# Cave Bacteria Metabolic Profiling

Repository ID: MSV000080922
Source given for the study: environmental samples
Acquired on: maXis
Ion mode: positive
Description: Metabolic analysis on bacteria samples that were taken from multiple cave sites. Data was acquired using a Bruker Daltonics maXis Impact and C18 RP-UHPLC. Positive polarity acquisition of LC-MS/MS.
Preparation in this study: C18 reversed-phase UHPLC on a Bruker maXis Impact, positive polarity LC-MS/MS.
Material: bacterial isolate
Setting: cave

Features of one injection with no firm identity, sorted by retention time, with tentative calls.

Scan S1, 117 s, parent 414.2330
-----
(86.096, 0.12) C5H12N+
(129.104, 0.11) C6H13N2O+
(130.047, 0.17)
(130.084, 0.07)
(140.068, 0.09)
(141.104, 0.07)
(143.118, 0.24) C7H15N2O+
(147.076, 0.60) C5H11N2O3+
(147.104, 0.06)
(155.084, 0.07) C12H11+
(159.078, 0.07) C6H11N2O3+
(227.104, 0.19) C10H15N2O4+
(229.156, 0.08) C11H21N2O3+
(244.130, 1.00) C10H18N3O4+
(245.131, 0.17)
(284.120, 0.09)
(348.066, 0.09)
(381.175, 0.07)
-----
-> Ion C18H32N5O6+, likely [M+H]+ of C18H31N5O6; structure open. Class: Polypeptides. A better scan would help confirm this. Estimated probability 0.93.
Possible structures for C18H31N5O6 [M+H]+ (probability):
- CC(C)CC(NC(=O)C(C)N)C(=O)NC(CC(N)=O)C(=O)N1CCCC1C(=O)O (in silico) 0.07
- CCC(C)C(NC(=O)C(C)N)C(=O)NC(CC(N)=O)C(=O)N1CCCC1C(=O)O (in silico) 0.04
- not listed 0.89

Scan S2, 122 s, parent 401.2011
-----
(84.081, 0.13) C5H10N+
(110.068, 0.15)
(111.079, 0.11)
(115.960, 0.23)
(116.070, 0.30) C5H10NO2+
(129.100, 0.14)
(133.065, 0.11) C9H9O+
(135.116, 0.10) C10H15+
(142.050, 0.16) C6H8NO3+
(143.088, 0.13)
(159.076, 1.00) C6H11N2O3+
(160.078, 0.25)
(187.069, 0.69)
(201.121, 0.20) C9H17N2O3+
(211.108, 0.15) C10H15N2O3+
(215.138, 0.37) C10H19N2O3+
(236.082, 0.12)
(359.249, 0.11)
-----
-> Ion C17H29N4O7+, likely [M+H]+ of C17H28N4O7; structure open. A better scan would help confirm this. Estimated probability 0.91.

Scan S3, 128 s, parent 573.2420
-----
(187.108, 0.19)
(197.129, 0.09)
(199.105, 0.15)
(215.133, 0.12)
(217.078, 0.09)
(227.103, 0.22)
(229.126, 0.09)
(230.125, 0.08)
(235.087, 0.13)
(240.098, 0.10)
(258.117, 0.08) C7H17N5NaO4+
(258.171, 0.08)
(298.116, 1.00)
(299.117, 0.31)
(332.087, 0.11)
(340.180, 0.09)
(348.175, 0.09)
(367.160, 0.09)
-----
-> Best ion formula, uncertain: C28H34N6NaO6+. Another ion of the same compound would help confirm this. Estimated probability 0.65.

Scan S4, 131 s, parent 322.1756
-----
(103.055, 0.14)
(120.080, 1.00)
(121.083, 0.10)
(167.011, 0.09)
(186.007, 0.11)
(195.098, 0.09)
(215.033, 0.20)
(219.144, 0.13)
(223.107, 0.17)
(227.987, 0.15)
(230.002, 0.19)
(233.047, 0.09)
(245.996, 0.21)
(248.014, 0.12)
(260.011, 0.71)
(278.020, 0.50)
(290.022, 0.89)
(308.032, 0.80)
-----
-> Ion C16H24N3O4+, likely [M+H]+ of C16H23N3O4; structure open. Much of the strong signal is not assigned to this ion.

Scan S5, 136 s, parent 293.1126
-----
(84.044, 0.20) C4H6NO+
(86.095, 0.14) C5H12N+
(91.055, 0.07) C7H7+
(119.049, 0.19) C8H7O+
(123.044, 0.27) C7H7O2+
(130.065, 0.17) C9H8N+
(131.071, 0.07)
(136.075, 1.00) C8H10NO+
(137.076, 0.08)
(147.042, 0.19) C4H7N2O4+
(158.059, 0.47) C10H8NO+
(159.065, 0.09)
(165.056, 0.29) C9H9O3+
(180.088, 0.08)
(182.083, 0.16) C9H12NO3+
(201.101, 0.11) C12H13N2O+ (loss of C2H4O4)
(205.096, 0.07) C11H13N2O2+ (loss of C3H4O3)
(247.110, 0.12) C13H15N2O3+ (loss of CH2O2)
-----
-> Ion C14H17N2O5+, likely [M+H]+ of C14H16N2O5; structure open. Class: Carboxylic acids and derivatives. Estimated probability 0.84.

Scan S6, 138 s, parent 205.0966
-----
(91.053, 0.33) C7H7+
(93.075, 0.13)
(103.055, 0.38) C8H7+
(105.065, 0.21) C3H9N2O2+
(107.045, 0.13)
(110.070, 0.14)
(113.963, 0.13)
(114.041, 0.32)
(115.054, 0.15) C9H7+ (loss of C2H6N2O2)
(118.064, 0.22) C8H8N+ (loss of C3H5NO2)
(119.069, 0.14)
(120.080, 1.00) C8H10N+ (loss of C3H3NO2)
(130.066, 0.14) C9H8N+ (loss of C2H5NO2)
(131.071, 0.16)
(132.083, 0.18) C9H10N+ (loss of C2H3NO2)
(143.072, 0.16)
(144.079, 0.17)
(146.059, 0.17) C9H8NO+ (loss of C2H5NO)
-----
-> Best ion formula, uncertain: C11H13N2O2+. Estimated probability 0.87.

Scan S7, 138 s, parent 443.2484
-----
(86.097, 0.12) C5H12N+
(118.084, 0.11)
(130.048, 0.11)
(147.076, 0.17) C5H11N2O3+
(173.129, 0.11) C8H17N2O2+
(183.109, 0.11) C4H15N4O4+
(185.164, 0.16) C10H21N2O+
(199.108, 0.12) C9H15N2O3+
(201.123, 0.09) C9H17N2O3+
(213.123, 0.11) C10H17N2O3+
(213.160, 0.09) C11H21N2O2+
(215.134, 0.08)
(230.111, 0.11) C9H16N3O4+
(231.097, 1.00) C9H15N2O5+
(232.095, 0.08)
(245.112, 0.07)
(298.104, 0.08) C12H16N3O6+
(310.139, 0.11) C14H20N3O5+
-----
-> Ion C20H35N4O7+, likely [M+H]+ of C20H34N4O7; structure open. A better scan would help confirm this. Estimated probability 0.84.

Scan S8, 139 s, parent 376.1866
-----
(91.054, 0.03)
(104.051, 0.03)
(116.070, 0.33) C5H10NO2+
(119.049, 0.07) C8H7O+
(136.075, 1.00) C8H10NO+
(137.078, 0.05)
(140.070, 0.03)
(143.117, 0.03)
(164.070, 0.03)
(167.084, 0.10) C13H11+
(185.091, 0.08) C8H13N2O3+
(213.123, 0.07) C10H17N2O3+
(233.094, 0.04)
(233.128, 0.90) C13H17N2O2+
(234.132, 0.12)
(261.123, 0.08) C14H17N2O3+
(279.132, 0.20) C14H19N2O4+ (loss of C5H7NO)
(280.133, 0.03)
-----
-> Tentatively Pro-Tyr-Pro, O=C(NC(Cc1ccc(O)cc1)C(=O)N1CCCC1C(=O)O)C1CCCN1 or a related isomer (C19H25N3O5, [M+H]+). Estimated probability 0.62.
Possible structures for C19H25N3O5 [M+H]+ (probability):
- Pro-Tyr-Pro, O=C(NC(Cc1ccc(O)cc1)C(=O)N1CCCC1C(=O)O)C1CCCN1 0.62
- Tyr-Pro-Pro, NC(Cc1ccc(O)cc1)C(=O)N1CCCC1C(=O)N1CCCC1C(=O)O 0.08
- not listed 0.30

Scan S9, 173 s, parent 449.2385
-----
(110.071, 0.14) C5H8N3+
(116.069, 0.19)
(120.080, 0.39) C8H10N+
(129.102, 0.34) C6H13N2O+
(136.075, 0.35) C8H10NO+
(143.117, 0.31) C7H15N2O+
(144.102, 0.15) C7H14NO2+
(183.112, 0.12) C9H15N2O2+
(188.073, 0.11) C11H10NO2+
(201.121, 0.40) C9H17N2O3+
(215.137, 0.16) C10H19N2O3+
(226.154, 0.15) C11H20N3O2+
(244.165, 0.16) C11H22N3O3+
(248.148, 0.12) C11H22NO5+
(263.139, 0.16) C14H19N2O3+
(279.133, 1.00)
(280.135, 0.21)
(309.143, 0.14) C15H21N2O5+
-----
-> Ion C22H33N4O6+, likely [M+H]+ of C22H32N4O6; structure open. A better scan would help confirm this. Estimated probability 0.92.
Possible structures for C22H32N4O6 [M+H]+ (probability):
- CCC(C)C(NC(=O)CN)C(=O)N1CCCC1C(=O)NC(Cc1ccc(O)cc1)C(=O)O (in silico) 0.15
- CC(N)C(=O)NC(C(=O)N1CCCC1C(=O)NC(Cc1ccc(O)cc1)C(=O)O)C(C)C (in silico) 0.03
- not listed 0.82

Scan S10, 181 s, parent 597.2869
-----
(84.043, 0.07) C4H6NO+
(101.071, 0.13) C4H9N2O+
(116.070, 0.10) C5H10NO2+
(132.101, 0.07)
(167.080, 0.08)
(181.097, 0.12) C9H13N2O2+
(183.149, 0.16) C10H19N2O+
(195.076, 0.07) C9H11N2O3+
(209.092, 0.06) C10H13N2O3+
(213.086, 0.07)
(229.154, 1.00) C11H21N2O3+
(230.158, 0.15)
(240.097, 0.05)
(241.081, 0.16)
(244.127, 0.06)
(258.107, 0.06)
(369.139, 0.16)
(387.188, 0.05)
-----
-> Ion C26H41N6O10+, likely [M+H]+ of C26H40N6O10; structure open. Estimated probability 0.76.

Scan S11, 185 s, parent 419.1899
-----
(86.096, 0.02)
(110.072, 0.01)
(120.081, 0.01)
(138.128, 0.01)
(154.073, 0.02)
(155.154, 0.02)
(159.093, 0.01)
(183.149, 0.08) C10H19N2O+
(209.052, 0.02)
(211.144, 1.00)
(212.147, 0.08)
(215.138, 0.01)
(305.120, 0.01)
(306.105, 0.39)
(307.108, 0.04)
(419.190, 0.17) C18H28N4NaO6+ (precursor)
-----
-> Ion C18H28N4NaO6+, likely [M+Na]+ of C18H28N4O6; structure open. Another ion of the same compound would help confirm this. Estimated probability 0.78.

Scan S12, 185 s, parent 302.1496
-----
(110.071, 0.04) C5H8N3+
(114.055, 0.10) C5H8NO2+
(116.070, 0.11) C5H10NO2+
(117.056, 0.05) C5H9O3+
(125.071, 0.04) C6H9N2O+
(130.065, 0.16) C9H8N+
(132.080, 0.49) C9H10N+
(133.083, 0.07)
(142.065, 0.17) C10H8N+
(143.117, 0.03)
(144.080, 0.16) C10H10N+
(159.092, 1.00) C10H11N2+
(160.095, 0.15)
(170.059, 0.24) C11H8NO+
(171.065, 0.03)
(211.085, 0.07) C13H11N2O+ (loss of C3H9NO2)
(283.106, 0.04)
(285.120, 0.07)
-----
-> Likely trp-pro, NC(Cc1c[nH]c2ccccc12)C(=O)N1CCCC1C(=O)O or a close isomer (C16H19N3O3, [M+H]+). Estimated probability 0.83.
Possible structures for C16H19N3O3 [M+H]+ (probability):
- trp-pro, NC(Cc1c[nH]c2ccccc12)C(=O)N1CCCC1C(=O)O 0.83
- not listed 0.17

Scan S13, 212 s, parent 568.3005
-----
(169.135, 1.00) C9H17N2O+
(170.138, 0.12)
(195.077, 0.06) C9H11N2O3+
(197.130, 0.34) C10H17N2O2+
(198.129, 0.05) C14H16N+
(213.089, 0.11) C9H13N2O4+
(226.119, 0.12) C10H16N3O3+
(230.115, 0.31) C9H16N3O4+
(231.171, 0.08) C11H23N2O3+
(241.083, 0.12)
(255.099, 0.08)
(292.131, 0.05)
(328.225, 0.30)
(338.137, 0.26) C15H20N3O6+
(339.204, 0.05)
(409.210, 0.10)
(437.205, 0.05)
(468.248, 0.08) C21H34N5O7+
-----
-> Ion C26H42N5O9+, likely [M+H]+ of C26H41N5O9; structure open. Estimated probability 0.79.

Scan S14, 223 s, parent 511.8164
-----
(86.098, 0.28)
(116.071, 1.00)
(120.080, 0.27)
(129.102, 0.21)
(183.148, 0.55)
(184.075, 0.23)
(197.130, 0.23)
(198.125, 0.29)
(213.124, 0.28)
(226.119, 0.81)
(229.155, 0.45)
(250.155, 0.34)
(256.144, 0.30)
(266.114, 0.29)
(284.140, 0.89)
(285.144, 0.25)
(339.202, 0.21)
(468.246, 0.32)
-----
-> Low-mass fragments fit 116.071 C5H10NO2+, 86.098 C5H12N+. No formula scored well. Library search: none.

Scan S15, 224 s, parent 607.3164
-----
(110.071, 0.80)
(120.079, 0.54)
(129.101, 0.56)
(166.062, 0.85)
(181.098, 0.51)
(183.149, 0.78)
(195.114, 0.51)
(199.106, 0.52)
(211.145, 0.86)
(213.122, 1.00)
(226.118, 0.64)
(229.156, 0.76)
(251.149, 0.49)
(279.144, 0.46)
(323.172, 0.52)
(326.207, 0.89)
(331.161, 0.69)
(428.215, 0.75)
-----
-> No formula scored well. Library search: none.

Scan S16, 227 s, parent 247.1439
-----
(67.987, 0.09)
(93.073, 0.10)
(95.012, 0.11) C5H3O2+
(98.049, 0.09)
(101.058, 0.11) C5H9O2+
(103.055, 0.31) C8H7+
(104.055, 0.09)
(105.068, 0.14) C3H9N2O2+
(112.089, 0.10)
(113.034, 0.27) C4H5N2O2+
(120.080, 1.00) C8H10N+
(121.079, 0.22)
(129.069, 0.13) C10H9+
(154.072, 0.24)
(156.089, 0.14)
(171.058, 0.09)
(174.127, 0.44) C12H16N+ (loss of C2H3NO2)
(188.075, 0.10)
-----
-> Best ion formula, uncertain: C14H19N2O2+. Estimated probability 0.58.

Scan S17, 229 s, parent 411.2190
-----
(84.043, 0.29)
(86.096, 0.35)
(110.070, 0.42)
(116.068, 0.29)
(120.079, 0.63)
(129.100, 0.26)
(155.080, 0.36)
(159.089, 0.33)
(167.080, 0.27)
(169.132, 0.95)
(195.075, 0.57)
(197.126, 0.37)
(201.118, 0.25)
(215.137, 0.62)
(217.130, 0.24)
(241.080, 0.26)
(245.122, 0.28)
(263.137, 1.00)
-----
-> Low-mass fragments fit 86.096 C5H12N+. Possible markers: 86.096 (leucine or isoleucine immonium). No formula scored well. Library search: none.

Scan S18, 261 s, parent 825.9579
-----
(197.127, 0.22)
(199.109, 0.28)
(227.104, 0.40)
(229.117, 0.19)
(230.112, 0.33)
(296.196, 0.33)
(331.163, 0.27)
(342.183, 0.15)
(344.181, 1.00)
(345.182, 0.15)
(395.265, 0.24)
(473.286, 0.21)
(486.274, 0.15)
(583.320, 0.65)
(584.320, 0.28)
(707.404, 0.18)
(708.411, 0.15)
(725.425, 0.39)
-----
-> No formula scored well. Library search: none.

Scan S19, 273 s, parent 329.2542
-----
(110.069, 0.17)
(112.088, 0.24) C5H10N3+
(116.070, 0.73) C5H10NO2+
(130.097, 0.16) C5H12N3O+
(155.141, 0.17)
(158.093, 0.81) C6H12N3O2+
(167.056, 0.26)
(172.166, 0.18)
(175.118, 0.89) C6H15N4O2+
(185.074, 0.22)
(195.055, 0.23)
(205.968, 0.18)
(226.221, 0.18)
(234.152, 0.17)
(270.206, 0.93) C15H28NO3+ (loss of CH5N3)
(282.083, 0.29)
(312.224, 0.22)
(329.254, 1.00) C16H33N4O3+ (precursor)
-----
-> Ion C16H33N4O3+, likely [M+H]+ of C16H32N4O3; structure open. Class: Carboxylic acids and derivatives. Estimated probability 0.77.
Possible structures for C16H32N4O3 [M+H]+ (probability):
- C10:0 N-Acyl Arginine, CCCCCCCCCC(=O)NC(CCCNC(=N)N)C(=O)O (in silico) 0.11
- not listed 0.89

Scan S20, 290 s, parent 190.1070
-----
(46.057, 0.09)
(80.943, 0.10)
(84.960, 0.11)
(91.053, 1.00) C7H7+ (loss of CH9NO4)
(91.080, 0.09)
(92.060, 0.09)
(96.997, 0.09)
(108.080, 0.09) C7H10N+ (loss of CH6O4)
(109.065, 0.22) C7H9O+ (loss of CH7NO3)
(110.058, 0.11) C6H8NO+ (loss of C2H8O3)
(110.077, 0.09)
(116.980, 0.09)
(118.065, 0.27) C8H8N+ (loss of H8O4)
(119.049, 0.54) C8H7O+ (loss of H9NO3)
(131.933, 0.09)
(134.063, 0.09)
(148.954, 0.09)
(149.084, 0.12)
-----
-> Best ion formula, uncertain: C8H16NO4+. Estimated probability 0.84.

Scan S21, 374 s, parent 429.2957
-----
(95.084, 0.20) C7H11+
(106.049, 0.37) C3H8NO3+
(109.100, 0.19) C8H13+
(116.035, 0.44) C4H6NO3+
(130.088, 0.16)
(133.066, 0.25) C9H9O+
(145.060, 0.79) C5H9N2O3+
(149.134, 0.18) C11H17+
(163.069, 0.20)
(212.088, 0.15)
(231.208, 0.20) C12H27N2O2+
(249.224, 0.24) C17H29O+
(278.246, 1.00) C18H32NO+
(279.250, 0.14)
(296.259, 0.36) C18H34NO2+
(297.262, 0.15)
(300.056, 0.14)
(427.331, 0.14)
-----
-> Ion C22H41N2O6+, likely [M+H]+ of C22H40N2O6; structure open. Class: Carboxylic acids and derivatives. A better scan would help confirm this. Estimated probability 0.89.

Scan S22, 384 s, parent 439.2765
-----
(110.020, 0.03) C3H5NNaO2+
(128.031, 0.10) C3H7NNaO3+
(140.042, 0.03)
(210.159, 0.02)
(211.148, 0.02)
(231.033, 0.03)
(280.146, 0.07)
(297.075, 0.03)
(306.251, 0.04)
(334.238, 0.04)
(335.240, 0.02) C17H35O6+
(352.245, 0.50)
(353.247, 0.11)
(377.278, 0.05) C20H38N2NaO3+ (loss of CH2O3)
(421.265, 0.15) C21H38N2NaO5+ (loss of H2O)
(422.274, 0.08)
(437.236, 0.17)
(439.277, 1.00) C21H40N2NaO6+ (precursor)
-----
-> Best ion formula, uncertain: C21H40N2NaO6+. Estimated probability 0.58.

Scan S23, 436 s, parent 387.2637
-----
(95.085, 0.09) C7H11+
(109.099, 0.11)
(120.002, 0.19)
(130.064, 0.10) C9H8N+
(132.079, 0.22) C9H10N+
(143.077, 0.06)
(144.044, 0.06) C9H6NO+
(146.060, 0.06) C9H8NO+
(148.072, 0.06)
(159.091, 0.72) C10H11N2+
(160.075, 0.80) C10H10NO+
(161.082, 0.13)
(170.060, 0.08) C11H8NO+
(202.086, 1.00) C12H12NO2+
(202.130, 0.07)
(203.090, 0.09)
(219.113, 0.10) C12H15N2O2+
(327.240, 0.13) C21H31N2O+ (loss of C2H4O2)
-----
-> Tentatively methyl (2S)-3-(1H-indol-3-yl)-2-(undecanoylamino)propanoate, CCCCCCCCCCC(=O)NC(Cc1c[nH]c2ccccc12)C(=O)OC or a related isomer (C23H34N2O3, [M+H]+). Class: Carboxylic acids and derivatives. Estimated probability 0.63.
Possible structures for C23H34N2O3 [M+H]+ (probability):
- methyl (2S)-3-(1H-indol-3-yl)-2-(undecanoylamino)propanoate, CCCCCCCCCCC(=O)NC(Cc1c[nH]c2ccccc12)C(=O)OC 0.63
- N-Lauroyl Tryptophan, CCCCCCCCCCCC(=O)NC(Cc1c[nH]c2ccccc12)C(=O)O 0.10
- not listed 0.27

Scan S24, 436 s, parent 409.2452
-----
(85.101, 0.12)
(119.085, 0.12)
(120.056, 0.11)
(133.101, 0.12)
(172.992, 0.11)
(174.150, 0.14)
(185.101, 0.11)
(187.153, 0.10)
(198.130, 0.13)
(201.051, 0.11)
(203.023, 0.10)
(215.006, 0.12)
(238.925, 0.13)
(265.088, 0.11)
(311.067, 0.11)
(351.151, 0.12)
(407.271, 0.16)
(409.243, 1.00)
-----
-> Ion formula C23H34N2NaO3+; adduct and structure open. Another ion of the same compound would help confirm this.

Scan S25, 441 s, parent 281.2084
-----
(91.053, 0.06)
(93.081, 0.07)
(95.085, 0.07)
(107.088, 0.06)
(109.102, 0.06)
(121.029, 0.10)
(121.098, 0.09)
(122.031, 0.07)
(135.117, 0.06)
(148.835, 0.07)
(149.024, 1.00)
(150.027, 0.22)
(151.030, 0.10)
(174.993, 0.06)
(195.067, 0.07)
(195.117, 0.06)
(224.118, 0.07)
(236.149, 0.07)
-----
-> Low-mass fragments fit 109.102 C8H13+. No formula scored well. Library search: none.
